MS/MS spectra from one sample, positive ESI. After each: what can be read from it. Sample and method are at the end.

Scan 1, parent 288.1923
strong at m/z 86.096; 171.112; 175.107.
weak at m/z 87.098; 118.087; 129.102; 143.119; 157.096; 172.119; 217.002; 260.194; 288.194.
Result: [M+H]+ of C13H25N3O4; a weak lead is Ile-Gly-Val, CCC(C)C(N)C(=O)NCC(=O)NC(C(=O)O)C(C)C or something close to it. Estimated probability 0.56. Retention 2.1 min.
Peak assignments: 288.194 = precursor; 175.107 = C7H15N2O3+ loss of C6H11NO; 171.112 = C8H15N2O2+ loss of C5H11NO2; 143.119 = C7H15N2O+ loss of C6H11NO3; 129.102 = C6H13N2O+ loss of C7H13NO3; 118.087 = C5H12NO2+ loss of C8H14N2O2; 86.096 = C5H12N+
Chance of each structure for C13H25N3O4 [M+H]+: Ile-Gly-Val, CCC(C)C(N)C(=O)NCC(=O)NC(C(=O)O)C(C)C (0.56); Leu-Gly-Val, CC(C)CC(N)C(=O)NCC(=O)NC(C(=O)O)C(C)C (0.06); not listed (0.38)

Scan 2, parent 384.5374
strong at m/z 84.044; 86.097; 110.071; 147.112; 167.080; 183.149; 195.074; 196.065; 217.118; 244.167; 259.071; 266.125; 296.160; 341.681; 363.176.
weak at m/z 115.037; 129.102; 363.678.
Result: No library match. No confident formula. By mass alone: 147.112 C6H15N2O2+, 86.097 C5H12N+, 84.044 C4H6NO+. Retention 2.2 min.

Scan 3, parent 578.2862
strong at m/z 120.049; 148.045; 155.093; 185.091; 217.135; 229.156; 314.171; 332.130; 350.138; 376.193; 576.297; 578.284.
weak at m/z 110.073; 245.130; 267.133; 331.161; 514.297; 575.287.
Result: Ion C24H44N5O9S+, likely [M+H]+ of C24H43N5O9S; structure open. Estimated probability 0.81. Retention 2.2 min.
Peak assignments: 578.284 = precursor; 514.297 = C24H42N4O8+•; 376.193 = C21H30NO3S+; 350.138 = C13H24N3O6S+; 331.161 = C13H23N4O6+; 314.171 = C14H24N3O5+; 267.133 = C13H19N2O4+; 245.130 = C14H17N2O2+; 229.156 = C14H19N3+•; 185.091 = C8H13N2O3+; 155.093 = C6H11N4O+
Chance of each structure for C24H43N5O9S [M+H]+: CC(C)CC(NC(=O)C1CCCN1C(=O)C(CCS(C)=O)NC(=O)C(NC(=O)C(N)C(C)O)C(C)O)C(=O)O (in silico) (0.07); CCC(C)C(NC(=O)C1CCCN1C(=O)C(CCS(C)=O)NC(=O)C(NC(=O)C(N)C(C)O)C(C)O)C(=O)O (in silico) (0.03); not listed (0.90)

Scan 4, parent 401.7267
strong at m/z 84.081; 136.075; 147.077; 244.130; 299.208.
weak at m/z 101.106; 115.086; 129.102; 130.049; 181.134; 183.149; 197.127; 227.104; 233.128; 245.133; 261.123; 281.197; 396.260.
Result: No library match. No confident formula. By mass alone: 130.049 C5H8NO3+, 84.081 C5H10N+. Retention 2.2 min.

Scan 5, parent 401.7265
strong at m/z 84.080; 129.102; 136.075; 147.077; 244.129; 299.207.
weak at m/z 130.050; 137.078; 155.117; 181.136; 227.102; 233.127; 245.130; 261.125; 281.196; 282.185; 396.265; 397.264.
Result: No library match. No confident formula. By mass alone: 130.050 C5H8NO3+, 84.080 C5H10N+. Retention 2.2 min.

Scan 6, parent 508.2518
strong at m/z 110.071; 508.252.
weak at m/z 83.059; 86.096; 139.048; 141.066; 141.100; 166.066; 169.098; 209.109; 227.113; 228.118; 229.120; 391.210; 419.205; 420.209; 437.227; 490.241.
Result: Ion C22H34N7O7+, likely [M+H]+ of C22H33N7O7; structure open. Estimated probability 0.85. Retention 2.1 min.
Peak assignments: 508.252 = precursor; 490.241 = C22H32N7O6+ loss of H2O; 419.205 = C19H27N6O5+ loss of C3H7NO2; 391.210 = C18H27N6O4+ loss of C4H7NO3; 209.109 = C14H13N2+; 169.098 = C8H13N2O2+; 141.066 = C6H9N2O2+; 110.071 = C5H8N3+; 86.096 = C5H12N+; 83.059 = C4H7N2+
Chance of each structure for C22H33N7O7 [M+H]+: CC(C)CC(NC(=O)CNC(=O)C1CCC(=O)N1)C(=O)NC(Cc1cnc[nH]1)C(=O)NC(C)C(=O)O (in silico) (0.12); CCC(C)C(NC(=O)CNC(=O)C1CCC(=O)N1)C(=O)NC(Cc1cnc[nH]1)C(=O)NC(C)C(=O)O (in silico) (0.07); not listed (0.81)

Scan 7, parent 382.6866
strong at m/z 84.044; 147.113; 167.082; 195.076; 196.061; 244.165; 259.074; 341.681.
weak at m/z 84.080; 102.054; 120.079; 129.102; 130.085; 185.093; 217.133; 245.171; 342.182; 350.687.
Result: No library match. No confident formula. By mass alone: 102.054 C4H8NO2+, 84.080 C5H10N+. Retention 2.2 min.

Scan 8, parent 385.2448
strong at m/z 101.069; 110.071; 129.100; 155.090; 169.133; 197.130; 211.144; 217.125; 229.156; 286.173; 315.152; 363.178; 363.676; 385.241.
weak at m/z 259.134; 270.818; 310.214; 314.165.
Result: Ion formula C18H33N4O5+; adduct and structure open. This scan alone may not settle the call. Retention 2.2 min.

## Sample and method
Species named by the depositors: Homo sapiens
Instrument: maXis
Study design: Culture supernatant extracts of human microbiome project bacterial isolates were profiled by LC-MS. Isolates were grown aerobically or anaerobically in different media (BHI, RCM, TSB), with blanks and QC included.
This injection: setting: anaerobic; strain: Lachnospiraceae sp. 5 1 57FAA; material: culture supernatant; extract: SPE, 100% methanol elution; method: C18 reverse phase, positive ESI, maXis Impact HD; medium: reinforced clostridial medium
Title: HMP cultures full set
Keywords: bacteria, cultures, gut
Accession: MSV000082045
